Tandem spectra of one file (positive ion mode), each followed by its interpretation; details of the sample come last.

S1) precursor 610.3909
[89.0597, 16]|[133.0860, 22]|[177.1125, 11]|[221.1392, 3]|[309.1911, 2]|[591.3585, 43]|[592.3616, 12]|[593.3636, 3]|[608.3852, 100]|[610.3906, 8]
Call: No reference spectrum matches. No confident formula. Fragments with one fitting formula: 89.0597 C4H9O2+. tR 3.2 min.

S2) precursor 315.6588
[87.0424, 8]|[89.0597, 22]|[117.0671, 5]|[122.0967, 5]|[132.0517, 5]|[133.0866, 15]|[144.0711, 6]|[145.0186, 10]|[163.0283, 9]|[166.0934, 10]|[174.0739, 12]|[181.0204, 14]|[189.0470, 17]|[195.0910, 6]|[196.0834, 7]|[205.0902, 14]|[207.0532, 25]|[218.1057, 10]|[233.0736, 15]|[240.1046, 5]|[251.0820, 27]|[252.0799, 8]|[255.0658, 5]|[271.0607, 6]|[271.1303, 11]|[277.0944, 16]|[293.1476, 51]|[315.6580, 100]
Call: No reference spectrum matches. No confident formula. Fragments with one fitting formula: 89.0597 C4H9O2+. tR 3.2 min.

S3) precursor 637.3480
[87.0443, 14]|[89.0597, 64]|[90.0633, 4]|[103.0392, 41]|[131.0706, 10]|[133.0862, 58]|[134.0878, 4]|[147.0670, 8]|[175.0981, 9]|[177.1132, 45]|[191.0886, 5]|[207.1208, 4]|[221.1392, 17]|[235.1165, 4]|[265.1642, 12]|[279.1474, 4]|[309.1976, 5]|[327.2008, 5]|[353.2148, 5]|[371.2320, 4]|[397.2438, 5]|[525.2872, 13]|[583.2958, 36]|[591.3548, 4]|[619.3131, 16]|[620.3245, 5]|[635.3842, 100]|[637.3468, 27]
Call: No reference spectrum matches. No confident formula. Fragments with one fitting formula: 147.0670 C7H7N4+, 131.0706 C6H11O3+, 103.0392 C4H7O3+, 89.0597 C4H9O2+, 87.0443 C4H7O2+. tR 3.2 min.

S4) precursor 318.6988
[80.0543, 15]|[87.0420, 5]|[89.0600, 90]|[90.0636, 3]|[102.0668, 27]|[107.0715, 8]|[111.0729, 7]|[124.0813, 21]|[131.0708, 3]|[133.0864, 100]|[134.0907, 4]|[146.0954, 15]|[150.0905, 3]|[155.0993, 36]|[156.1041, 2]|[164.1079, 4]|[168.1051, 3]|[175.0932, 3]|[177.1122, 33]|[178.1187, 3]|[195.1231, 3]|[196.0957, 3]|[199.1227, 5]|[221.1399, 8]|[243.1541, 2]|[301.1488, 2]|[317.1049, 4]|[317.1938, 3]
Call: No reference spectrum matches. No confident formula. Fragments with one fitting formula: 89.0600 C4H9O2+. tR 3.2 min.

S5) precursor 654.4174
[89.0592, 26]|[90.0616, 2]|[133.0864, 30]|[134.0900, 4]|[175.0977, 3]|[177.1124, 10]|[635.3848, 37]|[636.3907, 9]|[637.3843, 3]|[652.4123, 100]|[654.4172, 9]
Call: Likely HO-PEG14-OH, OCCOCCOCCOCCOCCOCCOCCOCCOCCOCCOCCOCCOCCOCCO (C28H58O15, [M+NH4]+). What was isolated is the M+2 isotope of that ion. Confidence 0.72. tR 3.2 min.

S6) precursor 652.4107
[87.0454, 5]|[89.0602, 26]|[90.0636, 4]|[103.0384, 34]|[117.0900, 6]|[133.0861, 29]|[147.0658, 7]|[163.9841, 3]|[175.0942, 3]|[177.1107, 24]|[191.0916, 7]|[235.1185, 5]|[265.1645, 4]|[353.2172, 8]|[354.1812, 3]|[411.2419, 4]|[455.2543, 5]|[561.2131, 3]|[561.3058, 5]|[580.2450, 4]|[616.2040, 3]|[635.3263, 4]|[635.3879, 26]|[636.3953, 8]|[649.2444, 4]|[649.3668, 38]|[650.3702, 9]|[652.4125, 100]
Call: Tentative composition C28H62NO15+. Confidence 0.74. tR 3.3 min.
Annotated peaks: 89.0602 = C4H9O2+; 103.0384 = C4H7O3+; 147.0658 = C6H11O4+; 191.0916 = C8H15O5+; 235.1185 = C10H19O6+; 265.1645 = C12H25O6+; 353.2172 = C16H33O8+; 635.3879 = C28H59O15+ (NH3 lost); 652.4125 = C28H62NO15+ precursor

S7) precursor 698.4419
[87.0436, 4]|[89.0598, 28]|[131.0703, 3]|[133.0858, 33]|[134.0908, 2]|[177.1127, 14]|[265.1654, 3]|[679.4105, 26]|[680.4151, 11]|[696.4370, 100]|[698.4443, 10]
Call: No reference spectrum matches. No confident formula. Fragments with one fitting formula: 89.0598 C4H9O2+. tR 3.3 min.

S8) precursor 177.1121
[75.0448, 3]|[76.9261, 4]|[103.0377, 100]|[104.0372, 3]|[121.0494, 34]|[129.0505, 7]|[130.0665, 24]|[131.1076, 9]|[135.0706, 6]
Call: Composition C8H17O4+; not identified further. This scan alone may not settle the call. tR 3.3 min.

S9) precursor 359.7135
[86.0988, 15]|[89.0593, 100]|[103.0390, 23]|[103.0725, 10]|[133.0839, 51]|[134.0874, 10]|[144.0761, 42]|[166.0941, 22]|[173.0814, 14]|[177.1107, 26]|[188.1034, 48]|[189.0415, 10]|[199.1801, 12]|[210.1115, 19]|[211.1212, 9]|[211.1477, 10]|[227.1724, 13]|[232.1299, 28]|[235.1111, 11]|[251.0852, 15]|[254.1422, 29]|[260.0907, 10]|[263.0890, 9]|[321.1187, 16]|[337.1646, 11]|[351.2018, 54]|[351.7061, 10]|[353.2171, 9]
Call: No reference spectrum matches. No confident formula. Fragments with one fitting formula: 103.0390 C4H7O3+, 89.0593 C4H9O2+. tR 3.3 min.

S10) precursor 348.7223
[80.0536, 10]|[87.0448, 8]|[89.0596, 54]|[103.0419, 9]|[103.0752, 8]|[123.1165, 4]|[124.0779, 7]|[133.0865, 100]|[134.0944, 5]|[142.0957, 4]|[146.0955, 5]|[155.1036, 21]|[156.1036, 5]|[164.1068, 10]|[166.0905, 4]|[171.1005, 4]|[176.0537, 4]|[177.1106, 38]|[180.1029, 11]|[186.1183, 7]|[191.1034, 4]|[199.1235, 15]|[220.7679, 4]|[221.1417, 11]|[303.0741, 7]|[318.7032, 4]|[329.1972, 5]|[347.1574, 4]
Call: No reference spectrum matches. No confident formula. Fragments with one fitting formula: 103.0752 C5H11O2+, 89.0596 C4H9O2+, 87.0448 C4H7O2+. tR 3.3 min.

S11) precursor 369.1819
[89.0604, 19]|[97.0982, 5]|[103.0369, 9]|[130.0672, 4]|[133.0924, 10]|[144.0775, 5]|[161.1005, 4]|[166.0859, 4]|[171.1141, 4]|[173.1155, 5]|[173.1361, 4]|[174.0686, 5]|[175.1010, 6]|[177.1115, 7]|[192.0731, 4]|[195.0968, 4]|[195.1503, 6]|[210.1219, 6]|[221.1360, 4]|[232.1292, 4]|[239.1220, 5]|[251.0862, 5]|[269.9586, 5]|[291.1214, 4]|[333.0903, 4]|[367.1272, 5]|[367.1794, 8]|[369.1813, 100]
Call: Tentative composition C21H25N2O4+. This scan alone may not settle the call. tR 3.3 min.

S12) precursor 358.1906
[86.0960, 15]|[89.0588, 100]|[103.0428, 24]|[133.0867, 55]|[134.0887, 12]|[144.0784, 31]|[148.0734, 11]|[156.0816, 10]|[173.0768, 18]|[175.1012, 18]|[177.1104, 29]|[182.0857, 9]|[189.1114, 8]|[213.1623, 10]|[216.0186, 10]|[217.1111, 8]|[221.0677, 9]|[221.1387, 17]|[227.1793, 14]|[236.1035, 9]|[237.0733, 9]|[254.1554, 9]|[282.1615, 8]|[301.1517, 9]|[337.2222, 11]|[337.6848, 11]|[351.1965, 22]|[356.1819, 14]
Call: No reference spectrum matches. No confident formula. Fragments with one fitting formula: 156.0816 C11H10N+, 86.0960 C5H12N+. tR 3.3 min.

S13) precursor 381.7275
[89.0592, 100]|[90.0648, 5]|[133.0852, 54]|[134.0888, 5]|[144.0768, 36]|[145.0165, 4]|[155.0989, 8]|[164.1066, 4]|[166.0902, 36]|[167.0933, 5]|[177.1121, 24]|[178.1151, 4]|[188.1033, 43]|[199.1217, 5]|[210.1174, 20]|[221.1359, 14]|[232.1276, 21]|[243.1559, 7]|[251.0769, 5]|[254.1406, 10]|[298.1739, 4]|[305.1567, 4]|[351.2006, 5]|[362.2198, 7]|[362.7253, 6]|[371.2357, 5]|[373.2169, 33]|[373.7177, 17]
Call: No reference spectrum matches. No confident formula. Fragments with one fitting formula: 144.0768 C5H10N3O2+, 89.0592 C4H9O2+. tR 3.4 min.

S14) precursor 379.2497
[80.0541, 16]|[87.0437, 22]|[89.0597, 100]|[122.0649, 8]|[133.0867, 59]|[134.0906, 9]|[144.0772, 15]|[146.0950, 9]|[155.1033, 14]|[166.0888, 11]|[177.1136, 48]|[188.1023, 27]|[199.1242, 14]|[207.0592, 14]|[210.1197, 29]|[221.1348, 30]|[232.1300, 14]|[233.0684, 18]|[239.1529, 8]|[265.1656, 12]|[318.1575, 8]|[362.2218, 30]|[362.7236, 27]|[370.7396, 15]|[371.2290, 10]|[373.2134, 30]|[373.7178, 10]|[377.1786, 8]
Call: Tentative composition C22H35O5+. This scan alone may not settle the call. tR 3.4 min.

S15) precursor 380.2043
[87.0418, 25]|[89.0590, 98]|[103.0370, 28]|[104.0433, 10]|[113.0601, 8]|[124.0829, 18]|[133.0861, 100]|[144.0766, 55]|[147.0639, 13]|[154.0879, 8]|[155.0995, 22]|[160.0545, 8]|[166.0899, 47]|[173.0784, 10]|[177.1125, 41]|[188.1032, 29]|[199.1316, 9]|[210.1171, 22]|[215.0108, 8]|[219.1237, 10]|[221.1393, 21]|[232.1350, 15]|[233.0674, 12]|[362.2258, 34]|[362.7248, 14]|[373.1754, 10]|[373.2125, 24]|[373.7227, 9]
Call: Reads as magnesium adduct ion (MgC17H30N3O5+). Confidence 0.62. tR 3.4 min.

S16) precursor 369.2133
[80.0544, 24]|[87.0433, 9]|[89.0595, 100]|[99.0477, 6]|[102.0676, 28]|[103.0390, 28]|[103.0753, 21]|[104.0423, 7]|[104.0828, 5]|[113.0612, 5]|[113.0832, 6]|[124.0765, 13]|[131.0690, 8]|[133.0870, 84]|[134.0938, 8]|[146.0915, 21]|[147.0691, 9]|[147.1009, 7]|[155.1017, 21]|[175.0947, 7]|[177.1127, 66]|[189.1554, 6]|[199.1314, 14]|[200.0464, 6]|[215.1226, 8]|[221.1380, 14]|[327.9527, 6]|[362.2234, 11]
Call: Reads as magnesium adduct ion (MgC15H36NO5Cl+). Confidence 0.52. tR 3.4 min.

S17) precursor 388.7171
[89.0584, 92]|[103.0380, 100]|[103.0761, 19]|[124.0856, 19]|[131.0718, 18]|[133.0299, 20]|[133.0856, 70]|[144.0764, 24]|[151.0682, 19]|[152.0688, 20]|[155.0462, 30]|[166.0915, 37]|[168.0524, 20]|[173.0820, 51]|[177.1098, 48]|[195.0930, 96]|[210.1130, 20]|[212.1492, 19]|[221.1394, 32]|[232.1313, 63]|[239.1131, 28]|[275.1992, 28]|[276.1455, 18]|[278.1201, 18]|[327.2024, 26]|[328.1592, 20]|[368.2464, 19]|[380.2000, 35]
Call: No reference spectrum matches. No confident formula. Fragments with one fitting formula: 144.0764 C5H10N3O2+, 103.0761 C5H11O2+. tR 3.4 min.

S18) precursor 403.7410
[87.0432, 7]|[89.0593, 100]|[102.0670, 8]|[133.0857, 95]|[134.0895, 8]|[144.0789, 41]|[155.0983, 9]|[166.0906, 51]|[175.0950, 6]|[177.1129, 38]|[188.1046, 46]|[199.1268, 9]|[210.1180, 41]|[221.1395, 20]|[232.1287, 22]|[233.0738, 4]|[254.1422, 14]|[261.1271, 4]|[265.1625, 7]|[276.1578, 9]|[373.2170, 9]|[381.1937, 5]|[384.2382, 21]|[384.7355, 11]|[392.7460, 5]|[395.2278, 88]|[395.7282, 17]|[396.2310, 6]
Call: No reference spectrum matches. No confident formula. Fragments with one fitting formula: 89.0593 C4H9O2+. tR 3.4 min.

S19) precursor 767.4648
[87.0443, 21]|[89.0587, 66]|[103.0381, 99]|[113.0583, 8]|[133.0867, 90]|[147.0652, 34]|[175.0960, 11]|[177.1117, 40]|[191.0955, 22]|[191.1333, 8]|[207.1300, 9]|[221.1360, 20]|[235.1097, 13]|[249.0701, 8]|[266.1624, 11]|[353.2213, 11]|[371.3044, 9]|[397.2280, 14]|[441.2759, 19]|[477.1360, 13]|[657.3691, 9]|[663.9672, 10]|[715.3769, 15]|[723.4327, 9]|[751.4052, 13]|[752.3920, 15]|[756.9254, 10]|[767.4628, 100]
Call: Likely HO-PEG17-OH, OCCOCCOCCOCCOCCOCCOCCOCCOCCOCCOCCOCCOCCOCCOCCOCCOCCO (C34H70O18, [M+H]+). This scan alone may not settle the call. Confidence 0.77. tR 3.4 min.
Annotated peaks: 87.0443 = C4H7O2+; 103.0381 = C4H7O3+; 147.0652 = C6H11O4+; 175.0960 = C8H15O4+; 177.1117 = C8H17O4+ from *CCOCCOCCOCCO; 767.4628 = C34H71O18+ precursor
Candidates for C34H70O18 [M+H]+, with the chance of each: HO-PEG17-OH, OCCOCCOCCOCCOCCOCCOCCOCCOCCOCCOCCOCCOCCOCCOCCOCCOCCO, p=77%; not listed, p=23%

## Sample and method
Sample origin: Homo sapiens
Mass spectrometer: maXis impact HD
Method: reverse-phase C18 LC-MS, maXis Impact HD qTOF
Extract: 90% ethanol-water
Material: stool (fecal swab)
Study: American Gut Phase 1 - Metabolomics
Keywords: human, stool, fecal, metabolome
